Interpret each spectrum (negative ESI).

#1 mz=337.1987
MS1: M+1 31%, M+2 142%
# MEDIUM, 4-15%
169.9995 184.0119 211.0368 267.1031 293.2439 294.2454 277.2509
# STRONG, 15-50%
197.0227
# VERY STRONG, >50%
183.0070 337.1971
Ranked ion formulas (unconfirmed): C19H29O5- (score 0.14, explains 25%). Elutes at 9.1 min. Collision energy 25.

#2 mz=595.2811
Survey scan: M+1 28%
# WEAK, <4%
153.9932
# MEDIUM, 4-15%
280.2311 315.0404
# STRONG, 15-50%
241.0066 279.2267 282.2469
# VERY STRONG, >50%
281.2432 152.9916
Composition C27H48O12P-; not identified further. Some main peaks are unassigned, so the spectrum may be mixed. Elutes at 9.3 min. Collision energy 45.

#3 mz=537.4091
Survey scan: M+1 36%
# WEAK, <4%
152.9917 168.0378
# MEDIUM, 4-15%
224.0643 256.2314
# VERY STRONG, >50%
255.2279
Unknown. Elutes at 9.6 min. Collision energy 41.

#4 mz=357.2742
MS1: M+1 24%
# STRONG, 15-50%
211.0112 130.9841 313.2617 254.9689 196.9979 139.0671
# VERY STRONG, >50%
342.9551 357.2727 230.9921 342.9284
Unknown. Elutes at 9.8 min. Collision energy 26.

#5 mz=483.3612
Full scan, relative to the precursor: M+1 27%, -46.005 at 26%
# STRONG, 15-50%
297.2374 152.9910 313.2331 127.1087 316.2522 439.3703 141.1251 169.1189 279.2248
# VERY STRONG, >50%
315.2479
Precursor loses CO2 to 439.3703. Elutes at 9.8 min. Collision energy 36.2.

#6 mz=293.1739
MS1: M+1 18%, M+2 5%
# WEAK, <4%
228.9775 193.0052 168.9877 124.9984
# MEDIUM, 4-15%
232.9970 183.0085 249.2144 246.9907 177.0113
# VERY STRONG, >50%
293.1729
Ion formula probably C17H25O4-. Elutes at 9.9 min. Collision energy 21.

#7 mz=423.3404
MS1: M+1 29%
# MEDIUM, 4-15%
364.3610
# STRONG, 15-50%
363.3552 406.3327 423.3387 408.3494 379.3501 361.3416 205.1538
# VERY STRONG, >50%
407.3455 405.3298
Precursor loses H2O to 405.3298, CO2 to 379.3501. Elutes at 9.9 min. Collision energy 31.4.

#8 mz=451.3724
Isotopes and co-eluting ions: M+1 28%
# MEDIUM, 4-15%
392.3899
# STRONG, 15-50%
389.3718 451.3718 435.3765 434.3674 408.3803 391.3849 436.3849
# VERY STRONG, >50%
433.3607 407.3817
Precursor loses H2O to 433.3607, CO2 to 407.3817. Elutes at 10.3 min. Collision energy 34.

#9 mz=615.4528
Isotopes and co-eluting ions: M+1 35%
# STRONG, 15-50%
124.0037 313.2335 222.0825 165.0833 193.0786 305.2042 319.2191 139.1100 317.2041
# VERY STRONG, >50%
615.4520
Ion formula probably C36H64NaO6-. This ion alone may not settle the call. Some main peaks are unassigned, so the spectrum may be mixed. Elutes at 10.3 min. Collision energy 47.

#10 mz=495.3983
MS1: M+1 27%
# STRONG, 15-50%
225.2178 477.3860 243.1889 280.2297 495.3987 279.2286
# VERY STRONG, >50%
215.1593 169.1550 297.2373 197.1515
Precursor loses H2O to 477.3860. Elutes at 10.4 min. Collision energy 37.

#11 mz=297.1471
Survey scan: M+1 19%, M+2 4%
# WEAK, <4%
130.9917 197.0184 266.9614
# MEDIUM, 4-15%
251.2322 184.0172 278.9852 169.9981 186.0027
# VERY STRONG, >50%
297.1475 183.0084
Ion formula probably C19H21O3-. Elutes at 10.5 min. Collision energy 21.

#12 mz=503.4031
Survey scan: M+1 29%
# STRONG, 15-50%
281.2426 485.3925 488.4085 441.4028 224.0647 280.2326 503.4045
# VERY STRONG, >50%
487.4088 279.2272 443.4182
Ranked ion formulas (unconfirmed): C27H55N2O6- (score 0.65, explains 46%). The first would be C27H56N2O6 as [M-H]-. Under C27H55N2O6-: fragment formulas: 485.3925 C27H53N2O5-, 441.4028 C26H53N2O3-, 279.2272 C13H31N2O4-. Precursor loses H2O to 485.3925. Elutes at 10.6 min. Collision energy 38.

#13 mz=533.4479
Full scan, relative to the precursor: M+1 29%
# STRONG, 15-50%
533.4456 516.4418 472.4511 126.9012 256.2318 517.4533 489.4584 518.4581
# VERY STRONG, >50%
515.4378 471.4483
Precursor loses H2O to 515.4378, CO2 to 489.4584. Elutes at 10.7 min. Collision energy 40.

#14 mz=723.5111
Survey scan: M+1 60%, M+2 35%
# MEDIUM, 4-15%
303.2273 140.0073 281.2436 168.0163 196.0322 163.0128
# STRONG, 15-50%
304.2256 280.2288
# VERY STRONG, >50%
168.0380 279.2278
Ion formula probably C41H73NO7P-. What was isolated is the M+1 isotope of that ion. Elutes at 11.0 min. Collision energy 55.

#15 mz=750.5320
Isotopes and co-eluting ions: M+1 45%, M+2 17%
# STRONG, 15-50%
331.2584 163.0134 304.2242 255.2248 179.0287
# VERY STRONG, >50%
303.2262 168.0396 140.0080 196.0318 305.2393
No confident match or formula. Elutes at 11.1 min. Collision energy 58.

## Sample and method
Species: Homo sapiens
Instrument: Agilent 6550 QTOF
Material: follicular fluid
Method: RPLC negative mode
Sample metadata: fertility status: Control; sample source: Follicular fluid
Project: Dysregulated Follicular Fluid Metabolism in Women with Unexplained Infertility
